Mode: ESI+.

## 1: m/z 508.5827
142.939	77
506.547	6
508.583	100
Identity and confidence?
Best ion formula, uncertain: C35H74N+. This scan alone may not settle the call. Elutes at 9.7 min.

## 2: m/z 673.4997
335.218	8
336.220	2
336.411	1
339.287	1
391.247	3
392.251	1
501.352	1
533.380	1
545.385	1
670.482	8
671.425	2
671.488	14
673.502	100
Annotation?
Best ion formula, uncertain: C39H70NaO7+. This scan alone may not settle the call. Elutes at 9.8 min.

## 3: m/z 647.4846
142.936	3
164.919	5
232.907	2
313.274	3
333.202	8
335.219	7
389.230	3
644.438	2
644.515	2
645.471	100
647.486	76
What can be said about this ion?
Best ion formula, uncertain: C37H68NaO7+. Elutes at 9.9 min.

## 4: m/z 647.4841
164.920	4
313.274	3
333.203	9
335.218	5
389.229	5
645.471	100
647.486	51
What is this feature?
Best ion formula, uncertain: C37H68NaO7+. Elutes at 9.9 min.

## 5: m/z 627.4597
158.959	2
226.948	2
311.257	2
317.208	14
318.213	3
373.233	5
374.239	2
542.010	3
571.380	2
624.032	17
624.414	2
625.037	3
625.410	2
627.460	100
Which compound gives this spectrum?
Ion formula C37H64NaO6+; adduct and structure open. Elutes at 9.9 min.

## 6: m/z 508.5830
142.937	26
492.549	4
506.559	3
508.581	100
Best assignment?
Best ion formula, uncertain: C35H74N+. This scan alone may not settle the call. Elutes at 10.0 min.

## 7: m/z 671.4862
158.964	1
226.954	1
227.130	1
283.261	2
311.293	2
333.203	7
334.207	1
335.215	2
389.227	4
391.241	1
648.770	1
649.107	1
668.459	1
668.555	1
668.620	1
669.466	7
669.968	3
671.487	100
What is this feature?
Ion formula C39H68NaO7+; adduct and structure open. This scan alone may not settle the call. Elutes at 10.0 min.

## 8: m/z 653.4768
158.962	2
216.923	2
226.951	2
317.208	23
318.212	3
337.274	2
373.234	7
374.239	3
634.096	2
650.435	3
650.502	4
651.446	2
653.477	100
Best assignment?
Best ion formula, uncertain: C39H66NaO6+. This ion alone may not settle the call. Estimated probability 0.69. Elutes at 10.0 min.
Assigned peaks: 317.208 C18H30NaO3+; 337.274 C21H37O3+; 373.234 C21H34NaO4+; 653.477 C39H66NaO6+ (precursor)

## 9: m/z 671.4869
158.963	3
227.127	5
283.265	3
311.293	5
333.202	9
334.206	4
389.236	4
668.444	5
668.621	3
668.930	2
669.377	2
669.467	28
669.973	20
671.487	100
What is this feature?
C39H68NaO7+; most likely C39H68O7 as [M+Na]+. No structure assigned. Elutes at 10.0 min.

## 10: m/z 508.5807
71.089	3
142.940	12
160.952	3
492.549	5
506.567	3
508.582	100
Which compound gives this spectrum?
Best ion formula, uncertain: C35H74N+. Elutes at 10.0 min.

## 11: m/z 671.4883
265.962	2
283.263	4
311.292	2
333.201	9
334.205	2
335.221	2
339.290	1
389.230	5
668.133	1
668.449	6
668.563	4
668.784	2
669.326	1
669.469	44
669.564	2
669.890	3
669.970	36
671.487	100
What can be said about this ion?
C39H68NaO7+; most likely C39H68O7 as [M+Na]+. No structure assigned. Elutes at 10.1 min.

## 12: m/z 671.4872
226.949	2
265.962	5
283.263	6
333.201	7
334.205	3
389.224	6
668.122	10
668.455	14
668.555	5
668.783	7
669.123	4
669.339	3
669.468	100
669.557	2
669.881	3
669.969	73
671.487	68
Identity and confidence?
C39H68NaO7+; most likely C39H68O7 as [M+Na]+. No structure assigned. Elutes at 10.1 min.

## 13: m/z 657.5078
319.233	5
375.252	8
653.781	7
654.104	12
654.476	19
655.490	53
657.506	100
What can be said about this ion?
Ion formula C39H70NaO6+; adduct and structure open. Elutes at 10.2 min.

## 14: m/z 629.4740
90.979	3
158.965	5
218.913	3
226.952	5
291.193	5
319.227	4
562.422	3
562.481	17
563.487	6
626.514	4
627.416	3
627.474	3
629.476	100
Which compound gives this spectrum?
Best ion formula, uncertain: C37H66NaO6+. This scan alone may not settle the call. Elutes at 10.2 min.

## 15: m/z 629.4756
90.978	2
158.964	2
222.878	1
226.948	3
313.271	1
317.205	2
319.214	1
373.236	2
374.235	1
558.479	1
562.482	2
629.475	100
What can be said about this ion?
Best ion formula, uncertain: C37H66NaO6+. This scan alone may not settle the call. Elutes at 10.3 min.

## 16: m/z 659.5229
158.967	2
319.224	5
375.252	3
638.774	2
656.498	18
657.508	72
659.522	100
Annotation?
Ion formula C39H72NaO6+; adduct and structure open. Elutes at 10.3 min.

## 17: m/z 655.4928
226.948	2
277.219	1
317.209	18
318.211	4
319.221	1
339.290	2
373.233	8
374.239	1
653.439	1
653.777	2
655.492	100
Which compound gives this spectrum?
Best ion formula, uncertain: C39H68NaO6+. Elutes at 10.4 min.
Assigned peaks: 317.209 C18H30NaO3+; 339.290 C21H39O3+; 655.492 C39H68NaO6+ (precursor)

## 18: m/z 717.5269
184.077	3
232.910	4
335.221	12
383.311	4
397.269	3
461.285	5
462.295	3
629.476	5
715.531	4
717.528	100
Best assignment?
C41H74NaO8+; most likely C41H74O8 as [M+Na]+. No structure assigned. This scan alone may not settle the call. Estimated probability 0.71. Elutes at 10.5 min.
Assigned peaks: 335.221 C20H31O4+; 397.269 C24H38NaO3+; 461.285 C25H42NaO6+; 462.295 C25H43NaO6+•; 717.528 C41H74NaO8+ (precursor)

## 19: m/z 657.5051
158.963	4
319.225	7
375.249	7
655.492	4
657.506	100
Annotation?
Best ion formula, uncertain: C39H70NaO6+. Estimated probability 0.72. Elutes at 10.7 min.
Assigned peaks: 319.225 C18H32NaO3+; 375.249 C21H36NaO4+; 657.506 C39H70NaO6+ (precursor)

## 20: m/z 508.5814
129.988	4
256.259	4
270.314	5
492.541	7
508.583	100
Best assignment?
Ion formula C35H74N+; adduct and structure open. This scan alone may not settle the call. Elutes at 10.7 min.

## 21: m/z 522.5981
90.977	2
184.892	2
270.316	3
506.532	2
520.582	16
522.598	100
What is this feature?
Best ion formula, uncertain: C36H76N+. Elutes at 10.8 min.

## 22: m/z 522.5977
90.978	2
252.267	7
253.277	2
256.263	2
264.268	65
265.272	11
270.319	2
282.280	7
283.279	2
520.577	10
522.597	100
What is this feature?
Ion formula C36H76N+; adduct and structure open. This scan alone may not settle the call. Elutes at 10.9 min.

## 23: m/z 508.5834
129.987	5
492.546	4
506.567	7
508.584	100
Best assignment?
Likely inorganic or metal-containing ion. Estimated probability 0.80. Elutes at 11.0 min.

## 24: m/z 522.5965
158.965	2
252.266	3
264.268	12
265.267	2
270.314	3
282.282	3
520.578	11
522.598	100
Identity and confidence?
Ion formula C36H76N+; adduct and structure open. This scan alone may not settle the call. Elutes at 11.0 min.

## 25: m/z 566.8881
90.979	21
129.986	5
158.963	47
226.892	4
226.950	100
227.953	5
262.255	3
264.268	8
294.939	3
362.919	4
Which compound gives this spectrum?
Likely inorganic or metal-containing ion. Estimated probability 0.80. Elutes at 11.1 min.

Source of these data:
Organism or sample type: Mus musculus
Instrument: impact
Preparation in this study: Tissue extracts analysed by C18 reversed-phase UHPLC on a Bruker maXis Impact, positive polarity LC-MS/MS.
Method: C18 RP-UHPLC positive maXis Impact
Treatment: Candida colonization
Material: vagina
Repository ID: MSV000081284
